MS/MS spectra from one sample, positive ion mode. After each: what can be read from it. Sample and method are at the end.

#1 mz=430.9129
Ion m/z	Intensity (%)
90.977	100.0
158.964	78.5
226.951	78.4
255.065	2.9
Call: Likely salt cluster ion: C6H6O12Na7+. Confidence 0.84. RT 5.0 min.

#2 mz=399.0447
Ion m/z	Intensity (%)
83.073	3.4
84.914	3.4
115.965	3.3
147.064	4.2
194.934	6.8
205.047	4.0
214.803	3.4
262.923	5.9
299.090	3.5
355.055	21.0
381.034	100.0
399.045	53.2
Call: Neutral losses: H2O to 381.034, CO2 to 355.055. No confident formula. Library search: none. RT 5.2 min.

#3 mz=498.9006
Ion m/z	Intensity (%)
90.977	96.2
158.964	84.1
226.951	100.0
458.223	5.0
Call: Likely salt cluster ion: C7H3O10F6Na6+. Confidence 0.96. RT 5.4 min.

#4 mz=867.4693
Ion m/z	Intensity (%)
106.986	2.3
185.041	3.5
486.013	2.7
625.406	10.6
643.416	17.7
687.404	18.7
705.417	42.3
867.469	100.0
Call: Likely Cyclopassifloside III, CC(CCC(O)(COC1OC(CO)C(O)C(O)C1O)C(C)C)C1CCC2(C)C3CCC4C(C)(C(=O)OC5OC(CO)C(O)C(O)C5O)C(O)CC(O)C45CC35CCC12C or a close isomer (C43H72O16, [M+Na]+). Confidence 0.77. RT 5.5 min.
Peaks:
- 867.469 C43H72NaO16+ precursor
- 705.417 C37H62NaO11+
- 643.416 C36H60NaO8+
- 625.406 C36H58NaO7+
- 185.041 C6H10NaO5+
Ranked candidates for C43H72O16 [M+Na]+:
- Cyclopassifloside III, CC(CCC(O)(COC1OC(CO)C(O)C(O)C1O)C(C)C)C1CCC2(C)C3CCC4C(C)(C(=O)OC5OC(CO)C(O)C(O)C5O)C(O)CC(O)C45CC35CCC12C 20%
- something else 80%

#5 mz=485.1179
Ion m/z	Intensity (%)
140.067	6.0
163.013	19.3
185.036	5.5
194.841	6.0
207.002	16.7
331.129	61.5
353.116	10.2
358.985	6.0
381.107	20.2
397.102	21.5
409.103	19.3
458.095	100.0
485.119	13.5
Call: Candidate ion formulas, none certain: C20H27ClNaO10+ (score 0.36, explains 86%). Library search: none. RT 5.6 min.

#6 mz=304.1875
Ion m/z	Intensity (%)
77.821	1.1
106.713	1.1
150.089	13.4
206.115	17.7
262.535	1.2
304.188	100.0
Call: Ion C16H27NNaO3+, likely [M+Na]+ of C16H27NO3; structure open. Confidence 0.80. RT 5.7 min.
Peaks:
- 304.188 C16H27NNaO3+ precursor
- 206.115 C10H17NNaO2+ loss of C6H10O
- 150.089 C7H13NNaO+

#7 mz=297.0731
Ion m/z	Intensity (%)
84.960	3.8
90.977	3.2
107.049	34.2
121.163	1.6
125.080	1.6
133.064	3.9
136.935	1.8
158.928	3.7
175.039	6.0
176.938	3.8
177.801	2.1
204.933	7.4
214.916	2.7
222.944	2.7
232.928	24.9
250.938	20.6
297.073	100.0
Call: Reads as inorganic or metal-containing ion. Confidence 0.80. RT 5.8 min.

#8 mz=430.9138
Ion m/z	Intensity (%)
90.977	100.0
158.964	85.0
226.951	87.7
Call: Likely salt cluster ion: C6H6O12Na7+. Confidence 0.84. RT 5.9 min.

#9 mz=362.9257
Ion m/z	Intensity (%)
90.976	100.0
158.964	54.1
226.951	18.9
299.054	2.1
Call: Reads as inorganic or metal-containing ion. Confidence 0.80. RT 5.9 min.

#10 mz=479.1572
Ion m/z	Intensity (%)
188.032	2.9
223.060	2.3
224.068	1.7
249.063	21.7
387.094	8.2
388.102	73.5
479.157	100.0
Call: Ion C27H24N2NaO5+, likely [M+Na]+ of C27H24N2O5; structure open. Confidence 0.87. RT 6.0 min.
Peaks:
- 479.157 C27H24N2NaO5+ precursor
- 388.102 C20H17N2NaO5+•
- 387.094 C20H16N2NaO5+ loss of C7H8
- 249.063 C13H10N2NaO2+

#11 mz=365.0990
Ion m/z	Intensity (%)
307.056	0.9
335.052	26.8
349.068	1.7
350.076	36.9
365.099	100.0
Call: [M+Na]+ of C19H18O6; a weak lead is 6-Demethoxytangeretin, COc1ccc(-c2cc(=O)c3c(OC)cc(OC)c(OC)c3o2)cc1 or something close to it. Class: Flavonoids. Confidence 0.61. RT 6.0 min.
Peaks:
- 365.099 C19H18NaO6+ precursor
- 350.076 C18H15NaO6+•
- 349.068 C18H14NaO6+ loss of CH4
- 335.052 C17H12NaO6+ loss of C2H6
Ranked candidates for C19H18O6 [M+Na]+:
- Scutellarein tetramethyl ether, COc1ccc(-c2cc(=O)c3c(OC)c(OC)c(OC)cc3o2)cc1 30%
- 6-Demethoxytangeretin, COc1ccc(-c2cc(=O)c3c(OC)cc(OC)c(OC)c3o2)cc1 7%
- something else 63%

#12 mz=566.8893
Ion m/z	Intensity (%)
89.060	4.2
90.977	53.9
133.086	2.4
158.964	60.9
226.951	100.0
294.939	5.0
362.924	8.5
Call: Reads as inorganic or metal-containing ion. Confidence 0.80. RT 6.1 min.

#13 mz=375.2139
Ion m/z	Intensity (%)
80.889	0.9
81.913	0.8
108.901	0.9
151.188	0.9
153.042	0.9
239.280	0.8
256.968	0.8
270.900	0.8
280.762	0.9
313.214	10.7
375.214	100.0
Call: Best ion formula, uncertain: C20H32NaO5+. Confidence 0.90. RT 6.1 min.
Peaks:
- 375.214 C20H32NaO5+ precursor
- 313.214 C19H30NaO2+ loss of CH2O3

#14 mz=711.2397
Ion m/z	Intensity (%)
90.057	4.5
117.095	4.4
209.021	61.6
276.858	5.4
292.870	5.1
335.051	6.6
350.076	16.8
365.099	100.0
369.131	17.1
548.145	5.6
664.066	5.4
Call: Candidate ion formulas, none certain: C38H40NaO12+ (score 0.50, explains 74%). The first would be C38H40O12 as [M+Na]+. If C38H40NaO12+: assigned ions: 369.131 C19H22NaO6+, 365.099 C19H18NaO6+, 335.051 C17H12NaO6+, 209.021 C11H6NaO3+. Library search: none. RT 6.1 min.

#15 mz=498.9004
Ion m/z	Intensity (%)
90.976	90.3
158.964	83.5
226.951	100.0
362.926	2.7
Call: Likely salt cluster ion: C7H3O10F6Na6+. Confidence 0.96. RT 6.2 min.

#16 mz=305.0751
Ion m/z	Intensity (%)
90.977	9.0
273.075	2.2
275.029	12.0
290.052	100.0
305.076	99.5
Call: Candidate ion formulas, none certain: C15H14FN2O2S+ (score 0.41, explains 68%). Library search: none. RT 6.2 min.

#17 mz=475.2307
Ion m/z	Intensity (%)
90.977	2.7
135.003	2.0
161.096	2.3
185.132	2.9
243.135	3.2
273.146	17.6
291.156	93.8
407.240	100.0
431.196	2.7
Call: Candidate ion formulas, none certain: C24H36NaO8+ (score 0.10, explains 77%). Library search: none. RT 6.2 min.

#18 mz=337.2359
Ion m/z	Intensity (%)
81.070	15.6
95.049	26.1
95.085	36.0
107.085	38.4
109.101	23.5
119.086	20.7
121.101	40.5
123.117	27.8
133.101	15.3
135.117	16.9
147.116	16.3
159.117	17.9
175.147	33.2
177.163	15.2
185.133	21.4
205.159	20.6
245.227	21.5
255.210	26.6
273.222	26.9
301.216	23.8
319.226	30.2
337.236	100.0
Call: Best ion formula, uncertain: C20H33O4+. A better scan would help confirm this. Confidence 0.79. RT 6.3 min.
Peaks:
- 337.236 C20H33O4+ precursor
- 319.226 C20H31O3+ loss of H2O
- 301.216 C20H29O2+ loss of 2 H2O
- 255.210 C19H27+ loss of CH6O4
- 245.227 C18H29+ loss of C2H4O4
- 205.159 C14H21O+
- 185.133 C14H17+
- 177.163 C13H21+
- 175.147 C13H19+
- 159.117 C12H15+
- 147.116 C11H15+
- 135.117 C10H15+
- 133.101 C10H13+
- 123.117 C9H15+
- 121.101 C9H13+
- 119.086 C9H11+
- 109.101 C8H13+
- 107.085 C8H11+
- 95.085 C7H11+
- 95.049 C6H7O+
- 81.070 C6H9+

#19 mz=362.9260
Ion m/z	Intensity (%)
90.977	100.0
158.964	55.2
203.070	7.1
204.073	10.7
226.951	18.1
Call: Likely salt cluster ion: C5H5O10Na6+. Confidence 0.94. RT 6.4 min.

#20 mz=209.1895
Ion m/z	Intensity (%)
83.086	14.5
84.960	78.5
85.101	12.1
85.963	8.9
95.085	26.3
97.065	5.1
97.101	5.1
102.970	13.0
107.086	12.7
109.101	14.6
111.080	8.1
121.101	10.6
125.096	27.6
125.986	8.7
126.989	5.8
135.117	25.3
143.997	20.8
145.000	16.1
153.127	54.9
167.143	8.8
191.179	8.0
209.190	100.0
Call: Ion formula C14H25O+; adduct and structure open. Confidence 0.97. RT 6.5 min.
Peaks:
- 209.190 C14H25O+ precursor
- 191.179 C14H23+ loss of H2O
- 167.143 C11H19O+ loss of C3H6
- 153.127 C10H17O+ loss of C4H8
- 135.117 C10H15+ loss of C4H10O
- 125.096 C8H13O+ loss of C6H12
- 121.101 C9H13+ loss of C5H12O
- 111.080 C7H11O+ loss of C7H14
- 109.101 C8H13+
- 107.086 C8H11+
- 97.101 C7H13+
- 97.065 C6H9O+
- 95.085 C7H11+
- 85.101 C6H13+
- 83.086 C6H11+
Ranked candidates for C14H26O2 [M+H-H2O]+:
- 2,4,7,9-Tetramethyl-5-decyne-4,7-diol, CC(C)CC(C)(O)C#CC(C)(O)CC(C)C 30%
- something else 70%

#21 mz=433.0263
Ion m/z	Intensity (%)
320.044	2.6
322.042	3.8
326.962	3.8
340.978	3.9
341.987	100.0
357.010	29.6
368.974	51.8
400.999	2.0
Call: Reads as inorganic or metal-containing ion. Confidence 0.80. RT 6.5 min.

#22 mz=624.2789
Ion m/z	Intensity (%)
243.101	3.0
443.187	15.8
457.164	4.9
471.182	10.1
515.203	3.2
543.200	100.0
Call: Ion C34H42NO10+, likely [M+NH4]+ of C34H38O10; structure open. Confidence 0.90. RT 6.5 min.
Peaks:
- 543.200 C32H31O8+ loss of C2H11NO2
- 443.187 C31H25NO2+•

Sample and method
Mass spectrometer: Q Exactive
Material: NIH natural product standard mixture
Treatment: post-column sodium acetate
Title: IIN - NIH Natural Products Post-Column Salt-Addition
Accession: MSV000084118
